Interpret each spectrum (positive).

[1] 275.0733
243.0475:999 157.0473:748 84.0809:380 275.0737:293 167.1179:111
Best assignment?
Mass differences fit CH4O to 243.0475. By mass alone: 84.0809 C5H10N+. No formula scored well. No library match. RT 230 s.

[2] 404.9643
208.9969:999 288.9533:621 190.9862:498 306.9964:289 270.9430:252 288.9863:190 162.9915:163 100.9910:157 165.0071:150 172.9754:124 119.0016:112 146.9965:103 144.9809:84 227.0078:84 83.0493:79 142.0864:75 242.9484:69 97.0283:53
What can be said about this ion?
By mass alone: 142.0864 C7H12NO2+, 97.0283 C5H5O2+, 83.0493 C5H7O+. No formula scored well. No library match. RT 151 s.

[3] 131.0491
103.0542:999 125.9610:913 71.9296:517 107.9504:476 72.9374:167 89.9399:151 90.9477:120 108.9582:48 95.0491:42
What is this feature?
[M+H-H2O]+ of C9H8O2; best candidate, uncertain: Cinnamic acid, O=C(O)C=Cc1ccccc1. Much of the strong signal is not assigned to this ion. RT 220 s.

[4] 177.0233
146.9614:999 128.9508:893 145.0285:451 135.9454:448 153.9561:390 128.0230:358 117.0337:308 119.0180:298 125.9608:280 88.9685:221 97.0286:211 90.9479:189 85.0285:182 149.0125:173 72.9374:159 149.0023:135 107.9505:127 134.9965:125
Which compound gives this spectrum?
By mass alone: 97.0286 C5H5O2+, 85.0285 C4H5O2+. No formula scored well. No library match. RT 205 s.

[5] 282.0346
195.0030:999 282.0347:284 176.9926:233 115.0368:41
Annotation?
[M+Na]+ of C6H14NO8P; best candidate, uncertain: glycero-3-phosphoserine, NC(COP(=O)(O)OCC(O)CO)C(=O)O. RT 203 s.
Fragment ions: 282.0347 = C6H14NNaO8P+ precursor; 195.0030 = C3H9NaO6P+; 176.9926 = C3H7NaO5P+; 115.0368 = C3H8NaO3+
Chance of each structure for C6H14NO8P [M+Na]+: glycero-3-phosphoserine, NC(COP(=O)(O)OCC(O)CO)C(=O)O 0.68; NC(COP(=O)(O)OC(CO)CO)C(=O)O 0.07; none of these 0.25

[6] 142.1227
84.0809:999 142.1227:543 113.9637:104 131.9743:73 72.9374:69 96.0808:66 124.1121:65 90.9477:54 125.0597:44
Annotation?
C8H16NO+; most likely C8H15NO as [M+H]+. No structure assigned. RT 164 s.
Fragment ions: 142.1227 = C8H16NO+ precursor; 124.1121 = C8H14N+; 96.0808 = C6H10N+; 84.0809 = C5H10N+
Chance of each structure for C8H15NO [M+H]+: Hygrine, CC(=O)CC1CCCN1C 0.25; Pelletierine, CC(=O)CC1CCCCN1 0.10; none of these 0.65

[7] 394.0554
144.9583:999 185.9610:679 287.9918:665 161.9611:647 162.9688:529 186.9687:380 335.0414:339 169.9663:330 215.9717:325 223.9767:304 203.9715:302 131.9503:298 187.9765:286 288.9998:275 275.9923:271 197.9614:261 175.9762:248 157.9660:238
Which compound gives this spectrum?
Likely inorganic or metal-containing ion. RT 234 s.

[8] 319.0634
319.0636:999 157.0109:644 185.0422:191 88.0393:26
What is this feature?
Mass differences fit C6H10O5 to 157.0109. No formula scored well. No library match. RT 208 s.

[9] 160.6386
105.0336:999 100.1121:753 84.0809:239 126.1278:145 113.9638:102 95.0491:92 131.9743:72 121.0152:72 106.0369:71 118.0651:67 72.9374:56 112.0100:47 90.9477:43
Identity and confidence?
No formula scored well. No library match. RT 174 s.

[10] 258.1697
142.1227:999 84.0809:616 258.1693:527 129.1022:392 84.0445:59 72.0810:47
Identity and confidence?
By mass alone: 142.1227 C8H16NO+, 84.0809 C5H10N+, 84.0445 C4H6NO+. No formula scored well. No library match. RT 152 s.

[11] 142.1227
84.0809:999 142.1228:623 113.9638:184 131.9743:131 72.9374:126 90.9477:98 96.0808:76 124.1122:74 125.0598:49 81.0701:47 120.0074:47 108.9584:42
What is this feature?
C8H16NO+; most likely C8H15NO as [M+H]+. No structure assigned. RT 192 s.
Fragment ions: 142.1228 = C8H16NO+ precursor; 124.1122 = C8H14N+; 96.0808 = C6H10N+; 84.0809 = C5H10N+; 81.0701 = C6H9+
Chance of each structure for C8H15NO [M+H]+: Hygrine, CC(=O)CC1CCCN1C 0.25; Pelletierine, CC(=O)CC1CCCCN1 0.10; none of these 0.65

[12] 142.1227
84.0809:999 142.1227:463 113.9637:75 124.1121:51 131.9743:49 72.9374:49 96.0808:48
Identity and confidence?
C8H16NO+; most likely C8H15NO as [M+H]+. No structure assigned. RT 118 s.
Fragment ions: 142.1227 = C8H16NO+ precursor; 124.1121 = C8H14N+; 96.0808 = C6H10N+; 84.0809 = C5H10N+
Chance of each structure for C8H15NO [M+H]+: Hygrine, CC(=O)CC1CCCN1C 0.25; Pelletierine, CC(=O)CC1CCCCN1 0.10; none of these 0.65

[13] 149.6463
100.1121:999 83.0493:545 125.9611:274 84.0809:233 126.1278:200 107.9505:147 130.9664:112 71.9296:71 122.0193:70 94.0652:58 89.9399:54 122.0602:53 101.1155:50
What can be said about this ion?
No formula scored well. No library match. RT 123 s.

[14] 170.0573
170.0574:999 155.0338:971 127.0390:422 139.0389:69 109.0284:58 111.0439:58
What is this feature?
Best ion formula, uncertain: C6H13KNO2+. This ion alone may not settle the call. RT 244 s.

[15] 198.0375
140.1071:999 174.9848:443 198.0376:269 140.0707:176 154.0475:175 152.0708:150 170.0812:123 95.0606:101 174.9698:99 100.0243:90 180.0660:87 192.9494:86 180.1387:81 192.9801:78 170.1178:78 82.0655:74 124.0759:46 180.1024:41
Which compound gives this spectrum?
Composition C6H9NNaO5+; not identified further. This ion alone may not settle the call. Much of the strong signal is not assigned to this ion. RT 177 s.

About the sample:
Sample origin: Solanum lycopersicum
Mass spectrometer: Q Exactive
Preparation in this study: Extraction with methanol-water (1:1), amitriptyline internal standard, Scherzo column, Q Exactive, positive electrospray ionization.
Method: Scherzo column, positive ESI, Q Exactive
Extract: methanol-water (1:1)
Material: Roots
Dataset: Tomato Endophyte Positive Mode
